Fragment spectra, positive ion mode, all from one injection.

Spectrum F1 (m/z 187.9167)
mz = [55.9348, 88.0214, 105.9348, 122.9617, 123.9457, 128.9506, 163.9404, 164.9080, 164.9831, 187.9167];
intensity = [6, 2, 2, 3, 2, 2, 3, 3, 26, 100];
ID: Reads as inorganic or metal-containing ion. (p = 0.80). It comes off at 7.1 min.

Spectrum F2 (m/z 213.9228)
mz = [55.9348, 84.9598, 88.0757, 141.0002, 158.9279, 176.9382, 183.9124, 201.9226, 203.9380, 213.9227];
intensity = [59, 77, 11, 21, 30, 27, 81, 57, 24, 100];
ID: Reads as inorganic or metal-containing ion. (p = 0.80). It comes off at 7.1 min.

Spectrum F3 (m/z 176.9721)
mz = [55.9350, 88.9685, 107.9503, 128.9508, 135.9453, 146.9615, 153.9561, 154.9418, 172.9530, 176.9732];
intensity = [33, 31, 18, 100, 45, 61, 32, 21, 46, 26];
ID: Reads as inorganic or metal-containing ion. (p = 0.80). It comes off at 7.2 min.

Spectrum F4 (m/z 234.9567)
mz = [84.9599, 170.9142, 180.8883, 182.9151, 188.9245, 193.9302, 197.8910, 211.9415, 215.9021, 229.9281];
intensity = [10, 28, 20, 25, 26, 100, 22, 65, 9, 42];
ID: Reads as inorganic or metal-containing ion. (p = 0.80). It comes off at 7.2 min.

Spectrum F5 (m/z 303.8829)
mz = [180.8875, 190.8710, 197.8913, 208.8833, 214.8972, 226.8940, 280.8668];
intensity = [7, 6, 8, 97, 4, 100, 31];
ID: Reads as inorganic or metal-containing ion. (p = 0.80). It comes off at 7.2 min.

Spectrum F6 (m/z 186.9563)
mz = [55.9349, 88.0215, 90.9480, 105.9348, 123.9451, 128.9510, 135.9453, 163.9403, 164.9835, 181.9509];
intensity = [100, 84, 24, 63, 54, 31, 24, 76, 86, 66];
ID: Reads as inorganic or metal-containing ion. (p = 0.80). It comes off at 7.2 min.

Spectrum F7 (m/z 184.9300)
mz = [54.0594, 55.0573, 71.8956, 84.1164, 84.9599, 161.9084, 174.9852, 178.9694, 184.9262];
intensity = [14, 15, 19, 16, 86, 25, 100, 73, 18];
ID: Reads as inorganic or metal-containing ion. (p = 0.65). It comes off at 7.3 min.

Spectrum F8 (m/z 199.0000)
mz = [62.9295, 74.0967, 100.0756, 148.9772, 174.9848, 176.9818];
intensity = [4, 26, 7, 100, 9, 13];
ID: Reads as inorganic or metal-containing ion. (p = 0.80). It comes off at 7.4 min.

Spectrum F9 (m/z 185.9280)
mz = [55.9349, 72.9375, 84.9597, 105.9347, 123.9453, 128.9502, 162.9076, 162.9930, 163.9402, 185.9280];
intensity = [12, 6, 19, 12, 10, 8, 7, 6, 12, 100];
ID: Reads as inorganic or metal-containing ion. (p = 0.80). It comes off at 7.4 min.

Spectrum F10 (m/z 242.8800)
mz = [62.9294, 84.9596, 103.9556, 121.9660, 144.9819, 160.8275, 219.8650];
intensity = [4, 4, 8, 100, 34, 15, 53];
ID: Reads as inorganic or metal-containing ion. (p = 0.80). It comes off at 7.5 min.

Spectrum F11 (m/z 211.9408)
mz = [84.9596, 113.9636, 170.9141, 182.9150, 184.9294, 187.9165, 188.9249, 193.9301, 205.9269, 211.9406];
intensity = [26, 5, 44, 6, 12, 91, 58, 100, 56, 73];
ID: Reads as inorganic or metal-containing ion. (p = 0.80). It comes off at 7.5 min.

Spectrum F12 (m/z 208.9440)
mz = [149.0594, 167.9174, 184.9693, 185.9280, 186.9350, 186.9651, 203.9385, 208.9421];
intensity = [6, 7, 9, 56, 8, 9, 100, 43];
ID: Reads as inorganic or metal-containing ion. (p = 0.80). It comes off at 7.5 min.

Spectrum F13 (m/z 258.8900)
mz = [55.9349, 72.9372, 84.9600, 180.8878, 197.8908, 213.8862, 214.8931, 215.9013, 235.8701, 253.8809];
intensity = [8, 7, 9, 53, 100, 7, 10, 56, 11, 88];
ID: Reads as inorganic or metal-containing ion. (p = 0.80). It comes off at 7.6 min.

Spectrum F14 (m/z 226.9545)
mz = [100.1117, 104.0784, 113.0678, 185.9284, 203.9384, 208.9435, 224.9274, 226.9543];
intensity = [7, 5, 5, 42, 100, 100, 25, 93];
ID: Reads as inorganic or metal-containing ion. (p = 0.80). It comes off at 7.6 min.

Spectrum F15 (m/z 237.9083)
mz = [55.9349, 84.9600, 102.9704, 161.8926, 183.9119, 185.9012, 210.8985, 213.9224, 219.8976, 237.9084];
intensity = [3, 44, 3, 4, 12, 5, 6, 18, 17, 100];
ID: Reads as inorganic or metal-containing ion. (p = 0.80). It comes off at 7.6 min.

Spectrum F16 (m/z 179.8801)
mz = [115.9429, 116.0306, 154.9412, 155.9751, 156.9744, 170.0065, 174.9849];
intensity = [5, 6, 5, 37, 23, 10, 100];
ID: Reads as inorganic or metal-containing ion. (p = 0.80). It comes off at 7.6 min.

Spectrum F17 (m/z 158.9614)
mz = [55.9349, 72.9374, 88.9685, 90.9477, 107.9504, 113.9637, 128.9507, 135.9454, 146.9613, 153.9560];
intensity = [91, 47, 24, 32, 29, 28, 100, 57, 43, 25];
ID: Reads as inorganic or metal-containing ion. (p = 0.80). It comes off at 7.6 min.

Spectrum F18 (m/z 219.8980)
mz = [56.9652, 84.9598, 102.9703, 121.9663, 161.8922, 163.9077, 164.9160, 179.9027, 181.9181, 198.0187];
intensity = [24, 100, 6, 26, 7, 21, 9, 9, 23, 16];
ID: Reads as inorganic or metal-containing ion. (p = 0.80). It comes off at 7.7 min.

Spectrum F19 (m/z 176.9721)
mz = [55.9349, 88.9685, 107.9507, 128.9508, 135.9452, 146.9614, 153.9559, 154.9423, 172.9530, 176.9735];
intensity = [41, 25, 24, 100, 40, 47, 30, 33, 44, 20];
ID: Likely iron adduct ion: FeC4H6N2ONa+. (p = 0.95). It comes off at 7.7 min.

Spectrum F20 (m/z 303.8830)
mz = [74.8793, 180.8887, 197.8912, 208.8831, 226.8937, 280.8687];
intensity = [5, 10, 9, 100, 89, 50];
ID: Reads as inorganic or metal-containing ion. (p = 0.80). It comes off at 7.7 min.

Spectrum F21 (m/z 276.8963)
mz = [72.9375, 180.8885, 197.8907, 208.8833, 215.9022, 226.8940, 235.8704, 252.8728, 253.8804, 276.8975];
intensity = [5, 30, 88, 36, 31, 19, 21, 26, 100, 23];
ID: Reads as inorganic or metal-containing ion. (p = 0.80). It comes off at 7.8 min.

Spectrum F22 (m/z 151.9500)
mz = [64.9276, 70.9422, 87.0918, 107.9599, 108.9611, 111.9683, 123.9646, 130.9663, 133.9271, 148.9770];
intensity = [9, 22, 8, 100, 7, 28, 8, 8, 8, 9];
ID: Reads as inorganic or metal-containing ion. (p = 0.80). It comes off at 7.8 min.

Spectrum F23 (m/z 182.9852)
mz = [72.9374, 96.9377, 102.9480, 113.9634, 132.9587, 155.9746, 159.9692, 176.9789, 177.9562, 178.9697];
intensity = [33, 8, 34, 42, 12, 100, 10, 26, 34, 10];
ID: Reads as inorganic or metal-containing ion. (p = 0.80). It comes off at 7.9 min.

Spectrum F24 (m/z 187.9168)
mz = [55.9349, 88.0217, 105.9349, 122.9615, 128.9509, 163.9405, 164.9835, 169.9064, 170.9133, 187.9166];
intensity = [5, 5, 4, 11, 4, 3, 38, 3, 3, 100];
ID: Reads as inorganic or metal-containing ion. (p = 0.80). It comes off at 8.0 min.

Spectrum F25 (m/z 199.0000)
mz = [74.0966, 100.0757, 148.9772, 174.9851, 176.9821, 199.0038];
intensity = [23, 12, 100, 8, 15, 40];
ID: Reads as inorganic or metal-containing ion. (p = 0.80). It comes off at 8.0 min.

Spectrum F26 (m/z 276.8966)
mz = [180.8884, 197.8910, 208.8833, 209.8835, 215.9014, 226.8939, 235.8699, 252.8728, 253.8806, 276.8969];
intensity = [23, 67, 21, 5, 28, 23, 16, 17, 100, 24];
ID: Reads as inorganic or metal-containing ion. (p = 0.80). It comes off at 8.3 min.

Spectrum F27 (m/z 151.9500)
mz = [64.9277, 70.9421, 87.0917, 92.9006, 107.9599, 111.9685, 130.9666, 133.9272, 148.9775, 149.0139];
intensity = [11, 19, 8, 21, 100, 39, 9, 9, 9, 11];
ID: Reads as inorganic or metal-containing ion. (p = 0.80). It comes off at 8.3 min.

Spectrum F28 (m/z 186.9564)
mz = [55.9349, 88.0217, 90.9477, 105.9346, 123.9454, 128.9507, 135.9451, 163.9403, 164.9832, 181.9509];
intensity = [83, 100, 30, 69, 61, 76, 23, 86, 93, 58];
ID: Reads as inorganic or metal-containing ion. (p = 0.80). It comes off at 8.3 min.

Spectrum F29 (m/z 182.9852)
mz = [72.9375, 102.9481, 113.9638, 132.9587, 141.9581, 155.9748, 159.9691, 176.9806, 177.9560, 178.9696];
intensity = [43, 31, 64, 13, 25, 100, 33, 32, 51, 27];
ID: Reads as inorganic or metal-containing ion. (p = 0.80). It comes off at 8.4 min.

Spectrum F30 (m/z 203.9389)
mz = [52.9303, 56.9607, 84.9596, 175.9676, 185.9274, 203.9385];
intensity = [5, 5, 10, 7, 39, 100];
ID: Reads as inorganic or metal-containing ion. (p = 0.65). It comes off at 8.4 min.

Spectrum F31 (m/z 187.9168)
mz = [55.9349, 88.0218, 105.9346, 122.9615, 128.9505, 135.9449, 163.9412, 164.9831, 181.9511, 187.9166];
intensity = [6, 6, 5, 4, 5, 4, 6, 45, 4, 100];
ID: Reads as inorganic or metal-containing ion. (p = 0.80). It comes off at 8.5 min.

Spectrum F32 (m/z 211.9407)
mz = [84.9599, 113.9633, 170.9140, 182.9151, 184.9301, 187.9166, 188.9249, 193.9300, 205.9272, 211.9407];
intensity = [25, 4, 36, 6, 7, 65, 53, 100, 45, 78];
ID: Reads as inorganic or metal-containing ion. (p = 0.80). It comes off at 8.5 min.

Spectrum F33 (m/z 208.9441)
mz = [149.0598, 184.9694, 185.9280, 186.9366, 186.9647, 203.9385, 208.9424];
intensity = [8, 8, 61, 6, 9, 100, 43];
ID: Reads as inorganic or metal-containing ion. (p = 0.80). It comes off at 8.5 min.

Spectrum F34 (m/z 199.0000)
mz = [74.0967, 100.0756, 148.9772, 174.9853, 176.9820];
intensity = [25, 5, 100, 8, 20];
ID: Reads as inorganic or metal-containing ion. (p = 0.80). It comes off at 8.5 min.

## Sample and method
Mass spectrometer: Q Exactive
Run type: blank
Title: ABX 3D Mouse Plates 22-28
Keywords: 3DMouse
